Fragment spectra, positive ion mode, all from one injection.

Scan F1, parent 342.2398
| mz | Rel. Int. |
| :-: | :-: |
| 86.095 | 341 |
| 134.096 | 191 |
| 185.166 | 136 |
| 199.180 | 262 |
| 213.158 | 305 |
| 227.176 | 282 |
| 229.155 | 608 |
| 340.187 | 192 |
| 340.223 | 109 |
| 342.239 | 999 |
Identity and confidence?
Likely formula C17H31N3O4 ([M+H]+, ion C17H32N3O4+). A better scan would help confirm this. Confidence 0.86. Eluted at 2.8 min.
Fragment ions: m/z 342.239 C17H32N3O4+ (precursor); m/z 229.155 C11H21N2O3+; m/z 227.176 C12H23N2O2+; m/z 213.158 C11H21N2O2+; m/z 199.180 C11H23N2O+; m/z 134.096 C9H12N+
Possible structures for C17H31N3O4 [M+H]+ (probability): diprotin A, CCC(C)C(N)C(=O)N1CCCC1C(=O)NC(C(=O)O)C(C)CC: 0.19; Ile-Ile-Pro, CCC(C)C(N)C(=O)NC(C(=O)N1CCCC1C(=O)O)C(C)CC: 0.05; Leu-Ile-Pro, CCC(C)C(NC(=O)C(N)CC(C)C)C(=O)N1CCCC1C(=O)O: 0.04; CCC(C)C(N)C(=O)N1CCC(C(=O)NC(C(=O)O)C(C)C)CC1: 0.04; Ile-Leu-Pro, CCC(C)C(N)C(=O)NC(CC(C)C)C(=O)N1CCCC1C(=O)O: 0.04; something else: 0.64

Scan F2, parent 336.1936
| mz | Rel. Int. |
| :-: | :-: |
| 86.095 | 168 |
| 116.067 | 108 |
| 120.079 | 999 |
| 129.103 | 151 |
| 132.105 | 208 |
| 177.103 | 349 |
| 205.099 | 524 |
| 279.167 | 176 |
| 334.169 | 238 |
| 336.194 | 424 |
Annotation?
Ion formula C17H26N3O4+; adduct and structure open. A better scan would help confirm this. Eluted at 3.0 min.

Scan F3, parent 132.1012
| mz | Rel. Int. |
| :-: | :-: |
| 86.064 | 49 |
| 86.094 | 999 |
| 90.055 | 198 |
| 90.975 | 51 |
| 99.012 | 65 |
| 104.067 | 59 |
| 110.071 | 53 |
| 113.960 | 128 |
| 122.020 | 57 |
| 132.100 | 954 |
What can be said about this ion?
Losses from the precursor: C3H6 to 90.055. By mass alone: 90.055 C3H8NO2+. No formula scored well. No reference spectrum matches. Eluted at 3.1 min.

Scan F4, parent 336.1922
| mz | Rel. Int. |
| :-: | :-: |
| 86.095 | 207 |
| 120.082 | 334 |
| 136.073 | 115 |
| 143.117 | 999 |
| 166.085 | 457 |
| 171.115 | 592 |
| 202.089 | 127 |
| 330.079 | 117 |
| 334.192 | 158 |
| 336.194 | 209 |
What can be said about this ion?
Likely formula C17H25N3O4 ([M+H]+, ion C17H26N3O4+). Confidence 0.83. Eluted at 3.1 min.
Fragment ions: m/z 336.194 C17H26N3O4+ (precursor); m/z 166.085 C9H12NO2+; m/z 143.117 C7H15N2O+; m/z 86.095 C5H12N+
Possible structures for C17H25N3O4 [M+H]+ (probability): Gly-Leu-Phe, CC(C)CC(NC(=O)CN)C(=O)NC(Cc1ccccc1)C(=O)O: 0.22; Gly-Ile-Phe, CCC(C)C(NC(=O)CN)C(=O)NC(Cc1ccccc1)C(=O)O: 0.07; Leu-Gly-Phe, CC(C)CC(N)C(=O)NCC(=O)NC(Cc1ccccc1)C(=O)O: 0.07; something else: 0.64

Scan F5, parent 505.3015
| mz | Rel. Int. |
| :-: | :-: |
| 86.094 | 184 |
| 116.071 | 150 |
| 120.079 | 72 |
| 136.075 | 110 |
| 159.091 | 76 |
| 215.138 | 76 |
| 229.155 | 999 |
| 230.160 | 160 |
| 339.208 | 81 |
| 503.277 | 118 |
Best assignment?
Likely formula C26H40N4O6 ([M+H]+, ion C26H41N4O6+). A better scan would help confirm this. Confidence 0.83. Eluted at 3.1 min.
Fragment ions: m/z 229.155 C11H21N2O3+; m/z 215.138 C10H19N2O3+; m/z 159.091 C10H11N2+; m/z 136.075 C8H10NO+; m/z 116.071 C5H10NO2+

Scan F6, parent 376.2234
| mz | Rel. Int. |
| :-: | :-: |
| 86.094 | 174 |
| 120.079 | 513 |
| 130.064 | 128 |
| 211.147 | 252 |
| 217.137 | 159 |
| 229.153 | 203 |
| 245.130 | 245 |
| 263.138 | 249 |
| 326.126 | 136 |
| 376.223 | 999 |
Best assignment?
Tentative composition C20H30N3O4+. Eluted at 3.1 min.

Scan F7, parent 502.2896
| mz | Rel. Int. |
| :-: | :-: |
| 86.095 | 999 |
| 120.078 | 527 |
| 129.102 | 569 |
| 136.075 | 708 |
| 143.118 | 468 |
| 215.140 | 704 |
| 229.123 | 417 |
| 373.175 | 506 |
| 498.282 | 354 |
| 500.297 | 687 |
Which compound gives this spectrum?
By mass alone: 143.118 C7H15N2O+, 136.075 C8H10NO+, 129.102 C6H13N2O+. Commonly read as 136.075 (tyrosine immonium), though other structures fit. No formula scored well. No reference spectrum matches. Eluted at 2.8 min.

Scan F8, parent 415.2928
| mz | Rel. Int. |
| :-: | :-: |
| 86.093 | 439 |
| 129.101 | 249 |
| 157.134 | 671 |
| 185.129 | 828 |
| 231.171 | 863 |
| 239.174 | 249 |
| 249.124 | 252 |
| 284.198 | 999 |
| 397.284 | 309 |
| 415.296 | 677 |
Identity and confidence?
By mass alone: 157.134 C8H17N2O+. No formula scored well. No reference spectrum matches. Eluted at 3.2 min.

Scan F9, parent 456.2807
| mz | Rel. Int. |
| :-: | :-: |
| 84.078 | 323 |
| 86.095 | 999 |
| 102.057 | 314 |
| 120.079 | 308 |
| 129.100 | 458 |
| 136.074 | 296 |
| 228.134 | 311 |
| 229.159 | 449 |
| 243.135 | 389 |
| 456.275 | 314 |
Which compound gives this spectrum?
Tentative composition C21H38N5O6+. A better scan would help confirm this. Eluted at 2.9 min.

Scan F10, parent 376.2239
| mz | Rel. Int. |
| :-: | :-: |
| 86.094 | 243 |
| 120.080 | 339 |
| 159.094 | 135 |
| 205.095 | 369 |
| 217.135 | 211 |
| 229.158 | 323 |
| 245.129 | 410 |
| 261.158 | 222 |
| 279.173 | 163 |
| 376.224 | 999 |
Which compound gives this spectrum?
Tentative composition C20H30N3O4+. A better scan would help confirm this. Eluted at 3.1 min.

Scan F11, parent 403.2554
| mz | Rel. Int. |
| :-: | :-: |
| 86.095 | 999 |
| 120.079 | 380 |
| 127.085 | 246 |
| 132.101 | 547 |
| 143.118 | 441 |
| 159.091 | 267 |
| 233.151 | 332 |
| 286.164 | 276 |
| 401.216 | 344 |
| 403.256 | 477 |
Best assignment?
Tentative composition C18H35N4O6+. Confidence 0.53. Eluted at 2.9 min.
Fragment ions: m/z 403.256 C18H35N4O6+ (precursor); m/z 286.164 C14H24NO5+; m/z 159.091 C10H11N2+; m/z 132.101 C6H14NO2+; m/z 86.095 C5H12N+

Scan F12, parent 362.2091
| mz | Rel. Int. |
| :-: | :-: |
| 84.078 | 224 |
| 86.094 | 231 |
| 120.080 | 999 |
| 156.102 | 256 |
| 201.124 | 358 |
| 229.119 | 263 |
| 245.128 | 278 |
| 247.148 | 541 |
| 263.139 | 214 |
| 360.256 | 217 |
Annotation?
Ion formula C19H28N3O4+; adduct and structure open. A better scan would help confirm this. Eluted at 2.9 min.

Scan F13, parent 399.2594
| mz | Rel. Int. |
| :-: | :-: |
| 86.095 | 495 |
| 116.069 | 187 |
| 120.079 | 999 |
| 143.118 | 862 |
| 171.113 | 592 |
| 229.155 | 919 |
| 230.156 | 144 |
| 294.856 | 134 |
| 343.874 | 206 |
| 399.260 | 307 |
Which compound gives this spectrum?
Tentative composition C19H35N4O5+. Confidence 0.65. Eluted at 2.9 min.
Fragment ions: m/z 399.260 C19H35N4O5+ (precursor); m/z 229.155 C11H21N2O3+; m/z 171.113 C8H15N2O2+; m/z 143.118 C7H15N2O+

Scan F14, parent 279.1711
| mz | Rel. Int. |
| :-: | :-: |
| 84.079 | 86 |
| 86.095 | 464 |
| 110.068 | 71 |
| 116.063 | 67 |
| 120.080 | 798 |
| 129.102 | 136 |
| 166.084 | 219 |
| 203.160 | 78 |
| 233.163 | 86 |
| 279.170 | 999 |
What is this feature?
Tentatively H-Leu-Phe-OH, CC(C)CC(N)C(=O)NC(Cc1ccccc1)C(=O)O or a related isomer (C15H22N2O3, [M+H]+). Confidence 0.56. Eluted at 2.7 min.
Fragment ions: m/z 279.170 C15H23N2O3+ (precursor); m/z 233.163 C14H21N2O+ (loss of CH2O2); m/z 129.102 C6H13N2O+; m/z 120.080 C8H10N+
Possible structures for C15H22N2O3 [M+H]+ (probability): H-Leu-Phe-OH, CC(C)CC(N)C(=O)NC(Cc1ccccc1)C(=O)O: 0.23; H-Ile-Phe, CCC(C)C(N)C(=O)NC(Cc1ccccc1)C(=O)O: 0.06; something else: 0.71

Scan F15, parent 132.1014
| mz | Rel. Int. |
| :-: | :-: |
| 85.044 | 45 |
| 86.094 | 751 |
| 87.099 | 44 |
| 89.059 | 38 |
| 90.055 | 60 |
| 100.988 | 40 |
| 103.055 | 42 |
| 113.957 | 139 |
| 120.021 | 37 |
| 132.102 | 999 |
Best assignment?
Ion formula C6H14NO2+; adduct and structure open. A better scan would help confirm this. Eluted at 2.9 min.

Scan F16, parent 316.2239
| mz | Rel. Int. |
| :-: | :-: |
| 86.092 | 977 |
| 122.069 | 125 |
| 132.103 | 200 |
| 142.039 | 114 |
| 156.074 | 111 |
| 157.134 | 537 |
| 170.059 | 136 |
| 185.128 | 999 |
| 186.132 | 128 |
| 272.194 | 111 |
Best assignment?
Tentative composition C15H30N3O4+. A better scan would help confirm this. Eluted at 2.7 min.

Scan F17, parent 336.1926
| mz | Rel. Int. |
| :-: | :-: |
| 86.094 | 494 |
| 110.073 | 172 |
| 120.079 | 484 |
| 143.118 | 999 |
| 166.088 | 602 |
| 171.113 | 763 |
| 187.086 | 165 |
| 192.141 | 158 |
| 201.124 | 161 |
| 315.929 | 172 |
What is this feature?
Likely formula C17H25N3O4 ([M+H]+, ion C17H26N3O4+). Eluted at 3.1 min.

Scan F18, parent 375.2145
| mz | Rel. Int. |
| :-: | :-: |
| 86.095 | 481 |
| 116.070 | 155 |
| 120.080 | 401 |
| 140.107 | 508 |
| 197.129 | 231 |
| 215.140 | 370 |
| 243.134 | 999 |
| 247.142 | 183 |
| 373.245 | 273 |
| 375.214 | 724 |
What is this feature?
By mass alone: 140.107 C8H14NO+, 120.080 C8H10N+, 116.070 C5H10NO2+. Commonly read as 120.080 (phenylalanine immonium), though other structures fit. No formula scored well. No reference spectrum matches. Eluted at 2.8 min.

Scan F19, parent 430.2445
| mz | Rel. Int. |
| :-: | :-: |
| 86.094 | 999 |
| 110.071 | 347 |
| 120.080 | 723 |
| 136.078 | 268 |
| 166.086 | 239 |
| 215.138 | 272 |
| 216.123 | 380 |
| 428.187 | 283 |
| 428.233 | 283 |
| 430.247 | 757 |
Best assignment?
By mass alone: 166.086 C9H12NO2+, 120.080 C8H10N+, 110.071 C5H8N3+. Commonly read as 120.080 (phenylalanine immonium), 110.071 (histidine immonium), though other structures fit. No formula scored well. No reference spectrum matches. Eluted at 3.1 min.

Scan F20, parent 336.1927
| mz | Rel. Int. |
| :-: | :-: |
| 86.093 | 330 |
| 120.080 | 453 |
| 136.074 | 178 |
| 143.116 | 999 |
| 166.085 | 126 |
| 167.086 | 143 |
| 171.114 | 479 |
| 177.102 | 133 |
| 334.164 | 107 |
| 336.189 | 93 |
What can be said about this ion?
Tentative composition C17H26N3O4+. Confidence 0.60. Eluted at 3.0 min.
Fragment ions: m/z 336.189 C17H26N3O4+ (precursor); m/z 177.102 C10H13N2O+; m/z 166.085 C9H12NO2+; m/z 143.116 C7H15N2O+; m/z 120.080 C8H10N+
Possible structures for C17H25N3O4 [M+H]+ (probability): Gly-Leu-Phe, CC(C)CC(NC(=O)CN)C(=O)NC(Cc1ccccc1)C(=O)O: 0.21; Leu-Gly-Phe, CC(C)CC(N)C(=O)NCC(=O)NC(Cc1ccccc1)C(=O)O: 0.07; Gly-Ile-Phe, CCC(C)C(NC(=O)CN)C(=O)NC(Cc1ccccc1)C(=O)O: 0.04; Ile-Gly-Phe, CCC(C)C(N)C(=O)NCC(=O)NC(Cc1ccccc1)C(=O)O: 0.03; something else: 0.65

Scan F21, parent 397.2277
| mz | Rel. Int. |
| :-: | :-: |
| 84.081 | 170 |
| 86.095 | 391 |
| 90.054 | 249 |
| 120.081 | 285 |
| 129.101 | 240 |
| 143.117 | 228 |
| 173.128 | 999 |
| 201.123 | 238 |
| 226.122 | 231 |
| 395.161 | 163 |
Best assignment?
By mass alone: 173.128 C8H17N2O2+, 143.117 C7H15N2O+, 120.081 C8H10N+, 90.054 C3H8NO2+, 84.081 C5H10N+. Commonly read as 120.081 (phenylalanine immonium), 84.081 (lysine or pipecolate immonium), though other structures fit. No formula scored well. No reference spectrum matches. Eluted at 3.0 min.

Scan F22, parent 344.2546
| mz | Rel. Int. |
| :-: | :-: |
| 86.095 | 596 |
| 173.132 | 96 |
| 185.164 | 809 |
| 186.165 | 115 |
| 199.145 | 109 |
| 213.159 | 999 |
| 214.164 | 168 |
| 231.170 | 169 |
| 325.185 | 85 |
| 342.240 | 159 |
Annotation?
Likely formula C17H33N3O4 ([M+H]+, ion C17H34N3O4+). A better scan would help confirm this. Confidence 0.75. Eluted at 3.0 min.
Fragment ions: m/z 231.170 C11H23N2O3+; m/z 213.159 C11H21N2O2+; m/z 185.164 C10H21N2O+; m/z 173.132 C13H17+
Possible structures for C17H33N3O4 [M+H]+ (probability): Ile-Val-Ile, CCC(C)C(N)C(=O)NC(C(=O)NC(C(=O)O)C(C)CC)C(C)C: 0.15; Leu-Val-Ile, CCC(C)C(NC(=O)C(NC(=O)C(N)CC(C)C)C(C)C)C(=O)O: 0.06; Leu-Val-Leu, CC(C)CC(N)C(=O)NC(C(=O)NC(CC(C)C)C(=O)O)C(C)C: 0.04; Val-Ile-Ile, CCC(C)C(NC(=O)C(NC(=O)C(N)C(C)C)C(C)CC)C(=O)O: 0.04; Ile-Val-Leu, CCC(C)C(N)C(=O)NC(C(=O)NC(CC(C)C)C(=O)O)C(C)C: 0.04; something else: 0.67

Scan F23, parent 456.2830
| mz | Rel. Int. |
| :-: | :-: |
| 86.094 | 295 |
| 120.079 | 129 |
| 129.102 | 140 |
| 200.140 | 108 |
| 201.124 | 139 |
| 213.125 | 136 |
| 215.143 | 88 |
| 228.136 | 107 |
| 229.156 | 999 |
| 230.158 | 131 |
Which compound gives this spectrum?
Likely formula C21H37N5O6 ([M+H]+, ion C21H38N5O6+). A better scan would help confirm this. Confidence 0.82. Eluted at 3.0 min.
Fragment ions: m/z 229.156 C14H19N3+•; m/z 215.143 C15H19O+; m/z 213.125 C13H15N3+•; m/z 201.124 C12H15N3+•; m/z 129.102 C6H13N2O+

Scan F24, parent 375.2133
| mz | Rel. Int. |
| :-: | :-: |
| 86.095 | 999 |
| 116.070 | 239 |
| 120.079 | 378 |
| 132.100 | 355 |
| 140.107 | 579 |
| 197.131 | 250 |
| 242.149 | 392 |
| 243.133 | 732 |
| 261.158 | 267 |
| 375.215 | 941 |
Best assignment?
By mass alone: 140.107 C8H14NO+, 116.070 C5H10NO2+. No formula scored well. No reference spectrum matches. Eluted at 2.8 min.

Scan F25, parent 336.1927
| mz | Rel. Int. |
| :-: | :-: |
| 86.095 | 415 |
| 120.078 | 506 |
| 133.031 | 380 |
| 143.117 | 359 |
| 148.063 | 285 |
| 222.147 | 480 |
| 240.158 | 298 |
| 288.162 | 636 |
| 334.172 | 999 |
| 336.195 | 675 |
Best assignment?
By mass alone: 143.117 C7H15N2O+. No formula scored well. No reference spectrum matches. Eluted at 2.9 min.

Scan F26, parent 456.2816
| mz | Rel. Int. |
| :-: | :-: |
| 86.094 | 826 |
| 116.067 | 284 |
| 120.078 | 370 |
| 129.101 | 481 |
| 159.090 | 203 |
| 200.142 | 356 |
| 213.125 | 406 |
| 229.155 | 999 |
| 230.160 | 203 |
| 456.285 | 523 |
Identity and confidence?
No formula scored well. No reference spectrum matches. Eluted at 2.9 min.

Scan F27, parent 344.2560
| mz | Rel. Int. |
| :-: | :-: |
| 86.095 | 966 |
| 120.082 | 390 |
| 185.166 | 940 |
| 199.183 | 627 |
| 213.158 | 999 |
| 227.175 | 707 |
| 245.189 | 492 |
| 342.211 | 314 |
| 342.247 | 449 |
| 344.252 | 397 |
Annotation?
Ion formula C17H34N3O4+; adduct and structure open. A better scan would help confirm this. Eluted at 2.9 min.

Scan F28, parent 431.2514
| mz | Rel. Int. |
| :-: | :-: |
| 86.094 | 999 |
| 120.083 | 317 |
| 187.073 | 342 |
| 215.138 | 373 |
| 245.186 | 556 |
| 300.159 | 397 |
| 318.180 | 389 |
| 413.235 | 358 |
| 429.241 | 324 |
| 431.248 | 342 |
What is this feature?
Ion formula C19H35N4O7+; adduct and structure open. A better scan would help confirm this. Eluted at 2.8 min.

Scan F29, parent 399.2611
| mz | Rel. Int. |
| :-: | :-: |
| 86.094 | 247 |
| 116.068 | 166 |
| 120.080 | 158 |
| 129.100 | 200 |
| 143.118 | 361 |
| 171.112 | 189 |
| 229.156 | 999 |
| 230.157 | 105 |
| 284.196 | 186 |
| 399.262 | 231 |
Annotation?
Ion formula C19H35N4O5+; adduct and structure open. A better scan would help confirm this. Eluted at 3.1 min.

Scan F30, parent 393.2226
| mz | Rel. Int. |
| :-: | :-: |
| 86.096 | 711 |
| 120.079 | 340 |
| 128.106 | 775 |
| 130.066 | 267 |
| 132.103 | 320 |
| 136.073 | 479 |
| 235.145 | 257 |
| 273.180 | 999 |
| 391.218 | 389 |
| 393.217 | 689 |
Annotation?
By mass alone: 86.096 C5H12N+. Commonly read as 86.096 (leucine or isoleucine immonium), though other structures fit. No formula scored well. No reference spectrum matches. Eluted at 2.8 min.

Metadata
Species: Mus musculus
MS platform: maXis
Study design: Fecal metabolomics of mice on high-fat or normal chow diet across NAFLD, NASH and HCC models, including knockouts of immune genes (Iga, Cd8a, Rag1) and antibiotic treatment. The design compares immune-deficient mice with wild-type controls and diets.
Sample: health: NASH, obesity, no IgA; treatment: high-fat diet; extract: ethanol-water (9:1); method: reverse phase C18, ESI positive, maXis Impact HD; time: 6 months; strain: C57Bl/6; material: feces; genotype: Iga knockout; antibiotics: none
Title: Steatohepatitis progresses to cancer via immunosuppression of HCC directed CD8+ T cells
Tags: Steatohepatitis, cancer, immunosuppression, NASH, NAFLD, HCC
